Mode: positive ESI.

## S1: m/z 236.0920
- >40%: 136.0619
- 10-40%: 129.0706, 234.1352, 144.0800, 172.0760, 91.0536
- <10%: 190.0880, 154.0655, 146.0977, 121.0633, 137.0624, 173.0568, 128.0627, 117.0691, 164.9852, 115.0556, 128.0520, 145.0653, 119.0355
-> Tentative composition C12H14NO4+. It comes off at 0.8 min.

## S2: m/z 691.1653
- >40%: 359.0761 [C18H15O8+], 283.0598 [C16H11O5+], 369.0612 [C19H13O8+], 521.1070, 301.0703 [C16H13O6+], 239.0550 [C11H11O6+], 259.0601 [C14H11O5+], 421.0954, 139.0394 [C7H7O3+]
- 10-40%: 299.0581, 360.0786, 163.0388 [C9H7O3+], 411.0784 [C14H19O14+], 151.0391 [C8H7O3+], 247.0590, 251.0564, 399.0747, 422.0935, 284.0620, 411.1096, 522.1099, 539.1193 [C27H23O12+]
-> C35H31O15+; most likely C35H30O15 as [M+H]+. No structure assigned. (p = 0.89). It comes off at 2.4 min.

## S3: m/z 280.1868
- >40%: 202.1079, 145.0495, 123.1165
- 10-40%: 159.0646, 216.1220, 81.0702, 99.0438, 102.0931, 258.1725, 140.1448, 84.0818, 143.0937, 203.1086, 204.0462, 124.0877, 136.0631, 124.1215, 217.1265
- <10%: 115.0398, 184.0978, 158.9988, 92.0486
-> Low-mass fragments fit 123.1165 C9H15+, 99.0438 C5H7O2+, 81.0702 C6H9+. Formula: undetermined. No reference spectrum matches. It comes off at 3.2 min.

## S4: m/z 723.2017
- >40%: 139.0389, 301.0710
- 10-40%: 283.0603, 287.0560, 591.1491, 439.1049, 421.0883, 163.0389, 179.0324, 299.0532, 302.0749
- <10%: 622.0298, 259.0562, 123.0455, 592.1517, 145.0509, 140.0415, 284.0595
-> Low-mass fragments fit 145.0509 C7H5N4+, 139.0389 C7H7O3+. Formula: undetermined. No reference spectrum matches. It comes off at 1.4 min.

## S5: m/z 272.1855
- >40%: 123.1180 [C9H15+], 272.1876 [C14H26NO4+ precursor], 115.0387 [C5H7O3+], 81.0706 [C6H9+]
- 10-40%: 140.1436 [C9H18N+], 95.0852 [C7H11+], 74.0613, 84.0807 [C5H10N+], 124.1195
- <10%: 147.0433 [C9H7O2+], 119.0485 [C8H7O+]
-> Tentatively COC(=O)CCC(=O)OC1CC(C)(C)NC(C)(C)C1 or a related isomer (C14H25NO4, [M+H]+). (p = 0.51). It comes off at 2.5 min.
Ranked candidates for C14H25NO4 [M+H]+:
  0.38 COC(=O)CCC(=O)OC1CC(C)(C)NC(C)(C)C1
  0.37 CC1(C)CC(OC(=O)CCCC(=O)O)CC(C)(C)N1
  0.25 something else

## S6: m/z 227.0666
- >40%: 122.0231 [C6H4NO2+], 120.0453 [C7H6NO+]
- 10-40%: 112.0383, 99.0082 [C4H3O3+], 168.0295 [C7H6NO4+]
- <10%: 136.0391 [C7H6NO2+], 132.9590, 120.0821, 138.0562, 149.0128, 123.0266, 164.0353 [C8H6NO3+], 110.0609 [C6H8NO+], 84.0450 [C4H6NO+], 126.0026, 146.0610, 116.9858
-> C9H11N2O5+; most likely C9H10N2O5 as [M+H]+. No structure assigned. (p = 0.89). It comes off at 0.6 min.

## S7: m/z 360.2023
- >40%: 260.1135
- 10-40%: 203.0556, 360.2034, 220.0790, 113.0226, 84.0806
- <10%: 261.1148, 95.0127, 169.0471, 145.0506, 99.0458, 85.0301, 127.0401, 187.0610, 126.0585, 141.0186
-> Low-mass fragments fit 145.0506 C7H5N4+, 95.0127 C5H3O2+, 84.0806 C5H10N+. Formula: undetermined. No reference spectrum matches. It comes off at 0.9 min.

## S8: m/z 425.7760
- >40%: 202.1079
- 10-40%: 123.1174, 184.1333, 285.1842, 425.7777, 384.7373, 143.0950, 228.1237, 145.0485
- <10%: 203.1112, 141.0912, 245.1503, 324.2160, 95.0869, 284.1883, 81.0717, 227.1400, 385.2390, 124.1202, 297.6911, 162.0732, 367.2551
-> Low-mass fragments fit 141.0912 C8H13O2+, 123.1174 C9H15+. Formula: undetermined. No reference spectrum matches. It comes off at 3.1 min.

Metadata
Source given for the study: food metagenome
MS platform: maXis
Sample: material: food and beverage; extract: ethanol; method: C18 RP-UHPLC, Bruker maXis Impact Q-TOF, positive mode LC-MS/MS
Data set: Global Foodomics dataset 3500
